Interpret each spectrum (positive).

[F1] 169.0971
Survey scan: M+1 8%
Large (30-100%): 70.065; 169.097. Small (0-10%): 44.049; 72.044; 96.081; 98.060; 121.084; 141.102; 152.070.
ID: [M+H]+ of C8H12N2O2, probably Cyclo(-Ala-Pro), CC1N=C(O)C2CCCN2C1=O. Estimated probability 0.70. RT 124 s. Collision energy 30.
Peaks:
  44.049 = C2H6N+ (C6H7NO2 lost)
  70.065 = C4H8N+ pyrrolinium (proline/pyrrolidine immonium)
  72.044 = C3H6NO+ (C5H7NO lost)
  98.060 = C5H8NO+ (C3H5NO lost)
  141.102 = C7H13N2O+ (CO lost)
  169.097 = precursor
Ranked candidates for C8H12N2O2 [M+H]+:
  Cyclo(-Ala-Pro), CC1N=C(O)C2CCCN2C1=O: 0.70
  none of these: 0.30

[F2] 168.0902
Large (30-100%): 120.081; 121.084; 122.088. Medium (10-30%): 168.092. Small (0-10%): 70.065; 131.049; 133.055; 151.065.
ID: Low-mass fragments fit 120.081 C8H10N+. Commonly read as 120.081 (phenylalanine immonium), though other structures fit. No formula scored well. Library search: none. RT 121 s. Collision energy 30.

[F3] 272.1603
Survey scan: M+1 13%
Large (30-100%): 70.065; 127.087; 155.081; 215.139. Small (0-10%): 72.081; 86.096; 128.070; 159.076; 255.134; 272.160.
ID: Tentatively Gly-Pro-Val, CC(C)C(NC(=O)C1CCCN1C(=O)CN)C(=O)O or a related isomer (C12H21N3O4, [M+H]+). Estimated probability 0.68. RT 120 s. Collision energy 30.
Peaks:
  70.065 = C4H8N+
  127.087 = C6H11N2O+ (C6H11NO3 lost)
  155.081 = C7H11N2O2+ (C5H11NO2 lost)
  159.076 = C6H11N2O3+ (C6H11NO lost)
  215.139 = C10H19N2O3+ (C2H3NO lost)
  272.160 = precursor
Ranked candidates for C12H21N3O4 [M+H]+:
  Gly-Pro-Val, CC(C)C(NC(=O)C1CCCN1C(=O)CN)C(=O)O: 0.68
  none of these: 0.32

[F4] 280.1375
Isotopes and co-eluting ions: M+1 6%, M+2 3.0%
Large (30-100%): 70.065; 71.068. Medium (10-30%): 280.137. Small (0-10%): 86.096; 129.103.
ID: Ion formula probably C14H19N2O4+. What was isolated is the M+1 isotope of that ion. Estimated probability 0.78. RT 118 s. Collision energy 30.

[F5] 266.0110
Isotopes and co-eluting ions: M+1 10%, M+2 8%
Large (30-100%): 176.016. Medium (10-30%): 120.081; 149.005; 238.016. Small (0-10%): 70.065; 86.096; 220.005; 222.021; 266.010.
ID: Reads as iron adduct ion (FeC10H12NO4+). This scan alone may not settle the call. Estimated probability 0.72. RT 121 s. Collision energy 30.

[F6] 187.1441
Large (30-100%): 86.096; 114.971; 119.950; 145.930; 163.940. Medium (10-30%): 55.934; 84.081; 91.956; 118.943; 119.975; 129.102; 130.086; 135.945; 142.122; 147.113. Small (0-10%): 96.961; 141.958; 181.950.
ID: Ion formula probably C9H19N2O2+. May be an in-source fragment. Much of the strong signal is not assigned to this ion. The spectrum may be mixed. RT 112 s. Collision energy 30.

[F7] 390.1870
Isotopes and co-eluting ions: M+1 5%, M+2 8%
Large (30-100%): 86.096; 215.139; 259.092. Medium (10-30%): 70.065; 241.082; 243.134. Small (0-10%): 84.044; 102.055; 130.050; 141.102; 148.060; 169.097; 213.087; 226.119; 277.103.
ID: Tentatively Leu-Glu-Glu, CC(C)CC(N)C(=O)NC(CCC(=O)O)C(=O)NC(CCC(=O)O)C(=O)O or a related isomer (C16H27N3O8, [M+H]+). Likely class: Polypeptides. Estimated probability 0.52. RT 117 s. Collision energy 30.
Peaks:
  70.065 = C4H8N+
  84.044 = C4H6NO+
  86.096 = C5H12N+
  102.055 = C4H8NO2+
  130.050 = C5H8NO3+
  141.102 = C7H13N2O+
  148.060 = C5H10NO4+
  215.139 = C10H19N2O3+ (C6H9NO5 lost)
  241.082 = C10H13N2O5+ (C6H15NO3 lost)
  243.134 = C11H19N2O4+ (C5H9NO4 lost)
  259.092 = C10H15N2O6+ (C6H13NO2 lost)
  277.103 = C10H17N2O7+ (C6H11NO lost)
Ranked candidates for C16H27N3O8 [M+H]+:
  Leu-Glu-Glu, CC(C)CC(N)C(=O)NC(CCC(=O)O)C(=O)NC(CCC(=O)O)C(=O)O: 0.40
  Ile-Glu-Glu, CCC(C)C(N)C(=O)NC(CCC(=O)O)C(=O)NC(CCC(=O)O)C(=O)O: 0.06
  none of these: 0.54

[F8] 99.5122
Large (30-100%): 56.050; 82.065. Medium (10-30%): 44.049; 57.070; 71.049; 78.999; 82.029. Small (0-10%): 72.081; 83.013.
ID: No formula scored well. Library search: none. The spectrum may be mixed. RT 119 s. Collision energy 30.

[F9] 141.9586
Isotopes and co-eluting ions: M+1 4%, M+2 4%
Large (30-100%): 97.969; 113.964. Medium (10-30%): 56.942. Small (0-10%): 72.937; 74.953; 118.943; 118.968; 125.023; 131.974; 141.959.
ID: Likely inorganic or metal-containing ion. Estimated probability 0.80. RT 112 s. Collision energy 30.

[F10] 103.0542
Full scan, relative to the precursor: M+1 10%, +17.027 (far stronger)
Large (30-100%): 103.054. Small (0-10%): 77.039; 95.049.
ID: The ion is C8H7+. Estimated probability 1.00. RT 124 s. Collision energy 30.
Peaks:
  77.039 = C6H5+ (C2H2 lost)
  103.054 = precursor

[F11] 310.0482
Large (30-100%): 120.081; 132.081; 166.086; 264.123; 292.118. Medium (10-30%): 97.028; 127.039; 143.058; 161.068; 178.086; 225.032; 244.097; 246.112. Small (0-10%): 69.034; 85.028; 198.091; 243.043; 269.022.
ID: Low-mass fragments fit 166.086 C9H12NO2+, 132.081 C9H10N+, 127.039 C6H7O3+, 120.081 C8H10N+, 97.028 C5H5O2+, 85.028 C4H5O2+, 69.034 C4H5O+. Commonly read as 120.081 (phenylalanine immonium), though other structures fit. No formula scored well. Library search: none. The spectrum may be mixed. RT 123 s. Collision energy 30.

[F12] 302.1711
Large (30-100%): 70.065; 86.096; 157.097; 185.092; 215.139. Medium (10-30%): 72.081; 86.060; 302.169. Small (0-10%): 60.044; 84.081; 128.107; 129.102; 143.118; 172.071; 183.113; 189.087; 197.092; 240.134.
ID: Tentatively Ser-Pro-Val, CC(C)C(NC(=O)C1CCCN1C(=O)C(N)CO)C(=O)O or a related isomer (C13H23N3O5, [M+H]+). Estimated probability 0.70. RT 128 s. Collision energy 30.
Peaks:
  60.044 = C2H6NO+
  70.065 = C4H8N+
  72.081 = C4H10N+
  84.081 = C5H10N+
  86.060 = C4H8NO+
  86.096 = C5H12N+
  128.107 = C7H14NO+ (C6H10N2O4 lost)
  129.102 = C6H13N2O+ (C7H11NO4 lost)
  143.118 = C7H15N2O+ (C6H9NO4 lost)
  157.097 = C7H13N2O2+ (C6H11NO3 lost)
  172.071 = C6H10N3O3+ (C7H14O2 lost)
  183.113 = C9H15N2O2+ (C4H9NO3 lost)
  185.092 = C8H13N2O3+ (C5H11NO2 lost)
  189.087 = C7H13N2O4+ (C6H11NO lost)
  197.092 = C9H13N2O3+ (C4H11NO2 lost)
  215.139 = C10H19N2O3+ (C3H5NO2 lost)
  240.134 = C11H18N3O3+ (C2H6O2 lost)
  302.169 = precursor
Ranked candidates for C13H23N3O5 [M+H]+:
  Ser-Pro-Val, CC(C)C(NC(=O)C1CCCN1C(=O)C(N)CO)C(=O)O: 0.70
  none of these: 0.30

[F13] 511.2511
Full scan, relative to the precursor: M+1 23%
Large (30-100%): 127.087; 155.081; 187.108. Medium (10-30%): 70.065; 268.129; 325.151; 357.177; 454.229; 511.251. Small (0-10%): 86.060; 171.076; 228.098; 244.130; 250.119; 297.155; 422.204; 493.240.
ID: Tentatively CC(NC(=O)C1CCCN1C(=O)CNC(=O)C1CC(O)CN1C(=O)C1CCCN1C(=O)CN)C(=O)O or a related isomer (C22H34N6O8, [M+H]+). Estimated probability 0.65. RT 122 s. Collision energy 30.
Peaks:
  70.065 = C4H8N+
  86.060 = C4H8NO+
  127.087 = C6H11N2O+
  155.081 = C7H11N2O2+
  171.076 = C7H11N2O3+
  187.108 = C8H15N2O3+
  244.130 = C10H18N3O4+
  250.119 = C12H16N3O3+
  268.129 = C12H18N3O4+
  325.151 = C14H21N4O5+ (C8H14N2O3 lost)
  357.177 = C15H25N4O6+ (C7H10N2O2 lost)
  454.229 = C20H32N5O7+ (C2H3NO lost)
  511.251 = precursor
Ranked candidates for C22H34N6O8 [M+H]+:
  CC(NC(=O)C1CCCN1C(=O)CNC(=O)C1CC(O)CN1C(=O)C1CCCN1C(=O)CN)C(=O)O: 0.65
  none of these: 0.35

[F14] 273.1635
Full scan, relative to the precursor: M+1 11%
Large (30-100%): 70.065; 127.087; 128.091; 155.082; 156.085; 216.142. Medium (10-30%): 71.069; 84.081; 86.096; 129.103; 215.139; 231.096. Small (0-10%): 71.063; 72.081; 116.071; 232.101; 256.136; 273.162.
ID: Tentatively Gly-Pro-Val, CC(C)C(NC(=O)C1CCCN1C(=O)CN)C(=O)O or a related isomer (C12H21N3O4, [M+H]+). What was isolated is the M+1 isotope of that ion. Estimated probability 0.61. RT 125 s. Collision energy 30.

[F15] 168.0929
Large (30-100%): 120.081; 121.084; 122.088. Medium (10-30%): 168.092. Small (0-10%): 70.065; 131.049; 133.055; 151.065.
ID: The ion is C9H12NO2+. What was isolated is the M+2 isotope of that ion. RT 120 s. Collision energy 30.

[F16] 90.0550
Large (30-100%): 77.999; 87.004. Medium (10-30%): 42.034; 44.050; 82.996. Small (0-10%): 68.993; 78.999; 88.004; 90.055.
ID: The ion is C3H8NO2+. Much of the strong signal is not assigned to this ion. The spectrum may be mixed. RT 115 s. Collision energy 30.

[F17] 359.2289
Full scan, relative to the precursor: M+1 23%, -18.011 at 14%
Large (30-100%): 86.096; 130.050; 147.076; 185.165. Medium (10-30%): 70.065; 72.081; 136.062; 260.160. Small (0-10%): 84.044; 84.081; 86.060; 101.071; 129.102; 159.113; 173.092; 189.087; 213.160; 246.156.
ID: Likely formula C16H30N4O5 ([M+H]+, ion C16H31N4O5+). Estimated probability 0.97. RT 114 s. Collision energy 30.
Peaks:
  70.065 = C4H8N+
  72.081 = C4H10N+
  84.044 = C4H6NO+
  86.096 = C5H12N+
  101.071 = C4H9N2O+
  130.050 = C5H8NO3+
  147.076 = C5H11N2O3+
  173.092 = C7H13N2O3+ (C9H18N2O2 lost)
  185.165 = C10H21N2O+ (C6H10N2O4 lost)
  213.160 = C11H21N2O2+ (C5H10N2O3 lost)
  260.160 = C11H22N3O4+ (C5H9NO lost)
Ranked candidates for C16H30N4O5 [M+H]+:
  Val-Leu-Gln, CC(C)CC(NC(=O)C(N)C(C)C)C(=O)NC(CCC(N)=O)C(=O)O: 0.21
  Val-Ile-Gln, CCC(C)C(NC(=O)C(N)C(C)C)C(=O)NC(CCC(N)=O)C(=O)O: 0.12
  none of these: 0.67

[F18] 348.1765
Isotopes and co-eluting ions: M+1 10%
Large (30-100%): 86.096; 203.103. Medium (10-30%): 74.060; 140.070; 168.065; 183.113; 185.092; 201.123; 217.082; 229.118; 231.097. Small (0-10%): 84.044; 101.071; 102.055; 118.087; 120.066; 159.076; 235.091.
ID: Likely formula C14H25N3O7 ([M+H]+, ion C14H26N3O7+). Estimated probability 1.00. RT 121 s. Collision energy 30.
Peaks:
  74.060 = C3H8NO+
  84.044 = C4H6NO+
  86.096 = C5H12N+
  101.071 = C4H9N2O+
  102.055 = C4H8NO2+
  118.087 = C5H12NO2+
  120.066 = C4H10NO3+
  140.070 = C7H10NO2+
  159.076 = C6H11N2O3+ (C8H15NO4 lost)
  168.065 = C8H10NO3+ (C6H16N2O4 lost)
  183.113 = C9H15N2O2+ (C5H11NO5 lost)
  185.092 = C8H13N2O3+ (C6H13NO4 lost)
  201.123 = C9H17N2O3+ (C5H9NO4 lost)
  203.103 = C8H15N2O4+ (C6H11NO3 lost)
  217.082 = C8H13N2O5+ (C6H13NO2 lost)
  229.118 = C10H17N2O4+ (C4H9NO3 lost)
  231.097 = C9H15N2O5+ (C5H11NO2 lost)
Ranked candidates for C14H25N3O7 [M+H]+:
  Thr-Glu-Val, CC(C)C(NC(=O)C(CCC(=O)O)NC(=O)C(N)C(C)O)C(=O)O: 0.16
  Ile-Asp-Thr, CCC(C)C(N)C(=O)NC(CC(=O)O)C(=O)NC(C(=O)O)C(C)O: 0.03
  none of these: 0.81

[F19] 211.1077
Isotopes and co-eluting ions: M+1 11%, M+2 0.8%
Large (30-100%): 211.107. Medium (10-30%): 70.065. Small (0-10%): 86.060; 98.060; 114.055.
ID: Tentatively Cyclic-Pro-hyp, O=C1C2CC(O)CN2C(=O)C2CCCN12 or a related isomer (C10H14N2O3, [M+H]+). Estimated probability 0.60. RT 115 s. Collision energy 30.
Peaks:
  70.065 = C4H8N+ (C6H7NO3 lost)
  86.060 = C4H8NO+ (C6H7NO2 lost)
  98.060 = C5H8NO+ (C5H7NO2 lost)
  114.055 = C5H8NO2+ (C5H7NO lost)
  211.107 = precursor
Ranked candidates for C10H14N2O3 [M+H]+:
  Cyclic-Pro-hyp, O=C1C2CC(O)CN2C(=O)C2CCCN12: 0.60
  none of these: 0.40

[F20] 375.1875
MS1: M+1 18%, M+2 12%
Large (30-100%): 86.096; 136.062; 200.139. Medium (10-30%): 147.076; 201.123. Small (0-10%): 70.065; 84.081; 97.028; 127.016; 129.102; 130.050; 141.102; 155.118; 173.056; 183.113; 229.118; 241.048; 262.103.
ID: Ion formula probably C15H27N4O7+. Estimated probability 0.52. RT 116 s. Collision energy 30.
Peaks:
  70.065 = C4H8N+
  84.081 = C5H10N+
  86.096 = C5H12N+
  129.102 = C6H13N2O+
  130.050 = C5H8NO3+
  147.076 = C5H11N2O3+
  155.118 = C8H15N2O+
  173.056 = C6H9N2O4+
  183.113 = C9H15N2O2+ (C6H12N2O5 lost)
  200.139 = C9H18N3O2+ (C6H9NO5 lost)
  201.123 = C9H17N2O3+ (C6H10N2O4 lost)
  229.118 = C10H17N2O4+ (C5H10N2O3 lost)
  262.103 = C9H16N3O6+ (C6H11NO lost)

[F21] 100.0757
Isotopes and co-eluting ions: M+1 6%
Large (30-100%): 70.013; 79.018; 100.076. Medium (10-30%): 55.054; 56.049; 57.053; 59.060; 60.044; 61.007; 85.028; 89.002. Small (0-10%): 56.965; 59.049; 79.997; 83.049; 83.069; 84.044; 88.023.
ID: The ion is C5H10NO+. May be an in-source fragment. Much of the strong signal is not assigned to this ion. RT 119 s. Collision energy 30.

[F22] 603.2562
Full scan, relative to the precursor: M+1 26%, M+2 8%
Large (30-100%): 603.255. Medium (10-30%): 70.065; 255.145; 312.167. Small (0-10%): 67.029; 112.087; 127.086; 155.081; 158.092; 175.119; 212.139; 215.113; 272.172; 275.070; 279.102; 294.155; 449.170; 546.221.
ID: Low-mass fragments fit 158.092 C6H12N3O2+, 155.081 C7H11N2O2+, 127.086 C6H11N2O+, 70.065 C4H8N+, 67.029 C3H3N2+. Commonly read as 70.065 (proline immonium), though other structures fit. Tentative formulas, best first: C31H35N6O7+ 0.22. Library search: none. RT 114 s. Collision energy 30.

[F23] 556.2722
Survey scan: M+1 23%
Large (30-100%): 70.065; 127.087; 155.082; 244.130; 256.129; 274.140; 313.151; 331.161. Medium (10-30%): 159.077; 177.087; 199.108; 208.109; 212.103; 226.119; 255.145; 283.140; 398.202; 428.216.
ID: Ion formula probably C23H38N7O9+. Estimated probability 0.59. RT 121 s. Collision energy 30.
Peaks:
  70.065 = C4H8N+
  127.087 = C6H11N2O+
  155.082 = C7H11N2O2+
  159.077 = C6H11N2O3+
  177.087 = C6H13N2O4+
  199.108 = C9H15N2O3+
  208.109 = C10H14N3O2+
  212.103 = C9H14N3O3+
  226.119 = C10H16N3O3+
  255.145 = C11H19N4O3+
  256.129 = C11H18N3O4+
  274.140 = C11H20N3O5+
  283.140 = C12H19N4O4+
  313.151 = C13H21N4O5+
  331.161 = C13H23N4O6+

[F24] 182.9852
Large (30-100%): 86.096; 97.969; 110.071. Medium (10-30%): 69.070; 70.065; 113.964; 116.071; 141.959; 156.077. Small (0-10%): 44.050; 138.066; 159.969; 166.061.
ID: Likely inorganic or metal-containing ion. This scan alone may not settle the call. Estimated probability 0.78. The spectrum may be mixed. RT 113 s. Collision energy 30.

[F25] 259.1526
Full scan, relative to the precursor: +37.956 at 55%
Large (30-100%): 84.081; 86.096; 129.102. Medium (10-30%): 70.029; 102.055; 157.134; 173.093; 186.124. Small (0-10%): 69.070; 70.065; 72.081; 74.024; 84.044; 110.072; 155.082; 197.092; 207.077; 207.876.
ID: Low-mass fragments fit 129.102 C6H13N2O+, 86.096 C5H12N+, 84.081 C5H10N+, 84.044 C4H6NO+, 72.081 C4H10N+, 70.065 C4H8N+, 70.029 C3H4NO+, 69.070 C5H9+. Commonly read as 86.096 (leucine or isoleucine immonium), 84.081 (lysine or pipecolate immonium), though other structures fit. No formula scored well. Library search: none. RT 129 s. Collision energy 30.

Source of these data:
Species: Lacticaseibacillus casei
Instrument: Thermo Orbitrap Exploris 120
Material: bacterial cells
Method: positive ion mode, reversed phase
Medium: MRS
Dose: 1.5 mM
Treatment: hydrogen peroxide oxidative stress
Genotype: evolved strain
Time: 2 hours
Title: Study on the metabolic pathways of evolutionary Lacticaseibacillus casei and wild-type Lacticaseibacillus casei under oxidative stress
